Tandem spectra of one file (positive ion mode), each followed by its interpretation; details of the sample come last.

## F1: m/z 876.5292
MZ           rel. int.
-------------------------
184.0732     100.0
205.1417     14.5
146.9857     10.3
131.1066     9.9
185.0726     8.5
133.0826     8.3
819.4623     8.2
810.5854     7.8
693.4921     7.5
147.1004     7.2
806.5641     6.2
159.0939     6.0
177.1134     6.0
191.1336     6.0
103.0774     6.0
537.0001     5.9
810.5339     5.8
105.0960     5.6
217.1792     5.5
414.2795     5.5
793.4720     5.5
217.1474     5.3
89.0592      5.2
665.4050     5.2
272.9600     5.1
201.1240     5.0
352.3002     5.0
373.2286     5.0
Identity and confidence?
Ion formula probably C46H80NNaO11P+. Another ion of the same compound would help confirm this. Estimated probability 0.75. It comes off at 9.1 min.
Peak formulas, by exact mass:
131.1066 C7H15O2+
201.1240 C12H18NaO+
217.1792 C12H25O3+
793.4720 C43H70O11P+
810.5339 C44H77NO10P+

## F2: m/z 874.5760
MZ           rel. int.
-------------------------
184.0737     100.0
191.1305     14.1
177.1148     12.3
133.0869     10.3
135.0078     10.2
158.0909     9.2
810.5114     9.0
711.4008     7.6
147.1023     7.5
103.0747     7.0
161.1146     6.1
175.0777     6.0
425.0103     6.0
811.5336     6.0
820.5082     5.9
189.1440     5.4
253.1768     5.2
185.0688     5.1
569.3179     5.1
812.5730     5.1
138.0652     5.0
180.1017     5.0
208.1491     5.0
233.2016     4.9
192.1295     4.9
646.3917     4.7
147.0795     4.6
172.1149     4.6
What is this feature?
Ion formula probably C46H85NO12P+. Estimated probability 0.69. It comes off at 9.1 min.
Peak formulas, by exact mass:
103.0747 C5H11O2+
147.0795 C10H11O+
147.1023 C7H15O3+
180.1017 C10H14NO2+
191.1305 C12H17NO+•
646.3917 C29H61NO12P+

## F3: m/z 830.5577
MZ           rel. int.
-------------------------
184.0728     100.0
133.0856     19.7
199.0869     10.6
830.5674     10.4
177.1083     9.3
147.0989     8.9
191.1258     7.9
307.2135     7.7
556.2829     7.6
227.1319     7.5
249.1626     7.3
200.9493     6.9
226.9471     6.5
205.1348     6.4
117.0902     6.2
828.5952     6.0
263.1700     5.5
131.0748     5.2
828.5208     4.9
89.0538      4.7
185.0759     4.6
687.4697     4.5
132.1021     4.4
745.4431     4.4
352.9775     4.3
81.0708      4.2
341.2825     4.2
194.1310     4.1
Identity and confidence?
Ion formula probably C48H81NO8P+. A better scan would help confirm this. Estimated probability 0.78. It comes off at 9.2 min.
Peak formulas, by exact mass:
81.0708 C6H9+
117.0902 C6H13O2+
132.1021 C6H14NO2+
341.2825 C24H37O+
830.5674 C48H81NO8P+ (precursor)

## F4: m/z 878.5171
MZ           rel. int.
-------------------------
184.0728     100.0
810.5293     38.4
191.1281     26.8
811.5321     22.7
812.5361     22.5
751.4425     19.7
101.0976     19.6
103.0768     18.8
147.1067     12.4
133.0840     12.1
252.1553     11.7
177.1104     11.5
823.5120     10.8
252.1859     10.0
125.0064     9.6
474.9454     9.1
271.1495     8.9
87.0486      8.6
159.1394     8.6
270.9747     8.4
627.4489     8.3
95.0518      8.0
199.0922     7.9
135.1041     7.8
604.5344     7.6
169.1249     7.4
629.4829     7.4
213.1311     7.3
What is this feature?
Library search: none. Formula: undetermined. Fragments with one fitting formula: 159.1394 C9H19O2+, 103.0768 C5H11O2+. It comes off at 9.3 min.

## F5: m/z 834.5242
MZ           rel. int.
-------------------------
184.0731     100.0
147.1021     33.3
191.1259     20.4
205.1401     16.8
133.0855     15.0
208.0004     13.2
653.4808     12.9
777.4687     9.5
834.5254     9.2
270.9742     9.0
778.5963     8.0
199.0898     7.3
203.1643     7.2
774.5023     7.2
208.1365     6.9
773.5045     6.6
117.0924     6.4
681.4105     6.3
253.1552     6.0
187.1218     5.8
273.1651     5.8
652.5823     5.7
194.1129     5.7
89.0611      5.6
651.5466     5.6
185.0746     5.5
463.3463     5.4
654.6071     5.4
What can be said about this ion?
Ion formula probably C46H77NO10P+. Likely class: Glycerophospholipids. Estimated probability 0.64. It comes off at 9.6 min.
Peak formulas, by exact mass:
117.0924 C6H13O2+
147.1021 C7H15O3+
203.1643 C11H23O3+
208.0004 C5H7NO6P+
253.1552 C11H26O4P+
273.1651 C21H21+
681.4105 C37H62O9P+
774.5023 C44H73NO8P+
777.4687 C43H70O10P+
834.5254 C46H77NO10P+ (precursor)

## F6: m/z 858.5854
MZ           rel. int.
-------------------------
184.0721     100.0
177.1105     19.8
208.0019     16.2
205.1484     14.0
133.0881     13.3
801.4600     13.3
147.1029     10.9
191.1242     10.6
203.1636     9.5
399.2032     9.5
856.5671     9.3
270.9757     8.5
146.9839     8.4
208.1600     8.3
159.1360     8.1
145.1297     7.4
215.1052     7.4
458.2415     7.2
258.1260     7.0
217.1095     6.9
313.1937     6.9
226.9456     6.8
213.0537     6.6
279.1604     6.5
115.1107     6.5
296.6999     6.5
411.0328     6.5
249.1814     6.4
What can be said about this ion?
Ion formula probably C46H85NO11P+. A better scan would help confirm this. Estimated probability 0.81. It comes off at 9.7 min.
Peak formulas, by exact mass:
115.1107 C7H15O+
146.9839 C4H4O4P+
147.1029 C7H15O3+
203.1636 C11H23O3+
215.1052 C7H20O5P+
258.1260 C12H21NO3P+
279.1604 C16H23O4+
399.2032 C20H31O8+

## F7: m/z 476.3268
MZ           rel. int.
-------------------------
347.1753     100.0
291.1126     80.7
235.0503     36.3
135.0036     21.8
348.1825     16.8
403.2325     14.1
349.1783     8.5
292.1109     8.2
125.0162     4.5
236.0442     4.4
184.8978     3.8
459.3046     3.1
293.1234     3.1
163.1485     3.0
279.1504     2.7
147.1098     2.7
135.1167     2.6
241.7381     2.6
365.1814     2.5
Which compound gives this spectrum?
Tentatively bis(2,4-ditert-butylphenyl) hydrogen phosphite, CC(C)(C)c1ccc(OP(O)Oc2ccc(C(C)(C)C)cc2C(C)(C)C)c(C(C)(C)C)c1 (C28H43O3P, [M+NH4]+). It comes off at 9.7 min.

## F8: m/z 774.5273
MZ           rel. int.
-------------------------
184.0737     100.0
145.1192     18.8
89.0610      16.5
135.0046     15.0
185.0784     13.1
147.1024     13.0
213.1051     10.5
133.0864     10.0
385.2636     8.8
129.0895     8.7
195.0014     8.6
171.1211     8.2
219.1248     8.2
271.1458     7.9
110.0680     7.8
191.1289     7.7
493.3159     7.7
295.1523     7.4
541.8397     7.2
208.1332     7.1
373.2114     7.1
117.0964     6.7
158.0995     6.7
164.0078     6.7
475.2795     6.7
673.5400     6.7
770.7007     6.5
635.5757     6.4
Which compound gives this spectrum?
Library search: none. Formula: undetermined. Fragments with one fitting formula: 147.1024 C7H15O3+, 89.0610 C4H9O2+. Possible markers: 89.0610 (polyethylene glycol unit). It comes off at 9.8 min.

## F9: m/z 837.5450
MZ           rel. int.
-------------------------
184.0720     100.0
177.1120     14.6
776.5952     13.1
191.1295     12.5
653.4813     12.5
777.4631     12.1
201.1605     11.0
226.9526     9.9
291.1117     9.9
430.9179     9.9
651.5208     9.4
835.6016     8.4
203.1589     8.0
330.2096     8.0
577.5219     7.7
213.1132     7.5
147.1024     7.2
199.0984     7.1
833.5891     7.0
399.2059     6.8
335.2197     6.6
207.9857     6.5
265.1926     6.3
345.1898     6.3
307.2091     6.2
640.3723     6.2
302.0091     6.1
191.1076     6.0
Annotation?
A weak lead: PC 38:7;O2, C46H78NO10P, [M+H]+. The selected precursor is its M+1 isotope peak. Estimated probability 0.65. It comes off at 9.8 min.

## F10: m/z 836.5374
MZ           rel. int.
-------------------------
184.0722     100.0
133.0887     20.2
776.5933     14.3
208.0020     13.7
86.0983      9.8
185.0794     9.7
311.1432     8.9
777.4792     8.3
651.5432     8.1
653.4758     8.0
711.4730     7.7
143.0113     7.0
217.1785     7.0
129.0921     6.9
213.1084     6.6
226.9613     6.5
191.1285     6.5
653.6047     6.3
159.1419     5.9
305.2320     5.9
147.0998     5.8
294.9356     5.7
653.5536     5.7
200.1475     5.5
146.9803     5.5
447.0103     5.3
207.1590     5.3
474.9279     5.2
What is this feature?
Likely formula C46H78NO10P ([M+H]+, ion C46H79NO10P+). Estimated probability 0.74. It comes off at 9.8 min.
Ranked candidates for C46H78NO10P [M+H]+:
CCCc1oc(CCCCCCCCC(=O)OCC(COP(=O)([O-])OCC[N+](C)(C)C)OC(=O)CCCC=CCC=CCC=CCC=CCCCCCO)c(C)c1C, p=14%
CCCc1oc(CCCCCCCCC(=O)OC(COC(=O)CCCC=CCC=CCC=CCC=CCCCCCO)COP(=O)([O-])OCC[N+](C)(C)C)c(C)c1C, p=12%
not listed, p=74%
Peak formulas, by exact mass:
129.0921 C7H13O2+
143.0113 C2H8O5P+
191.1285 C9H19O4+
207.1590 C10H23O4+
217.1785 C12H25O3+
305.2320 C16H33O5+
653.5536 C43H73O4+
711.4730 C43H68O6P+

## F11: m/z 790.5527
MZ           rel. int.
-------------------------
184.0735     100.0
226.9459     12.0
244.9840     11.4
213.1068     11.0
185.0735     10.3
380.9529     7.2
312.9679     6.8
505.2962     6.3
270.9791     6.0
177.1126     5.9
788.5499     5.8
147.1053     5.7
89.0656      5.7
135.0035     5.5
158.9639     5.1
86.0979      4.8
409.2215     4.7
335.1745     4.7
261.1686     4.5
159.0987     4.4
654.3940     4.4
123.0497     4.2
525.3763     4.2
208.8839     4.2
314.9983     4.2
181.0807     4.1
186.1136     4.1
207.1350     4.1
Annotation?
Probably PC 34:2;O2, C42H80NO10P, as [M+H]+. Estimated probability 0.74. It comes off at 10.1 min.
Peak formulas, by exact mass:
186.1136 C9H16NO3+
226.9459 C3H2NO9P+•
244.9840 C8H6O7P+
261.1686 C13H25O5+
409.2215 C22H33O7+
505.2962 C25H46O8P+
525.3763 C30H53O7+

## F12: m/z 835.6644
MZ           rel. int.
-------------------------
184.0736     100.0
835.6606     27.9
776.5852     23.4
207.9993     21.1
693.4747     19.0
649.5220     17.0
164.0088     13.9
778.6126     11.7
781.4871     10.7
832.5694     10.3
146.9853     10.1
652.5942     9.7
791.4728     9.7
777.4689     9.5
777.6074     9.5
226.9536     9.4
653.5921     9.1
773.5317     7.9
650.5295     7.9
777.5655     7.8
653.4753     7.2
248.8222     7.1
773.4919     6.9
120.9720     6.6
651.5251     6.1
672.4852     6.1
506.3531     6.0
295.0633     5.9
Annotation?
Probably SM 44:5;O2, C49H91N2O6P, as [M+H]+. Estimated probability 0.74. It comes off at 13.2 min.
Peak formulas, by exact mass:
146.9853 C4H4O4P+
207.9993 C5H7NO6P+
649.5220 C39H72NO4P+•
650.5295 C39H73NO4P+
651.5251 C38H72N2O4P+
778.6126 C46H85NO6P+
835.6606 C49H92N2O6P+ (precursor)

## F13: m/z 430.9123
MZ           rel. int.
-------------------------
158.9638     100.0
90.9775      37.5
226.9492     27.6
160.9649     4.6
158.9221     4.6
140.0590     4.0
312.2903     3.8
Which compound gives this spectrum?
Probably not a sample metabolite as such: salt cluster ion, C6H6O12Na7+. Estimated probability 0.84. It comes off at 13.3 min.

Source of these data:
Species: Mus musculus
Acquired on: maXis 4G
Material: blood
Treatment: glycocholic acid gavage
Extract: methanol-water (7:3)
Dataset: Bile acids gavage experiment
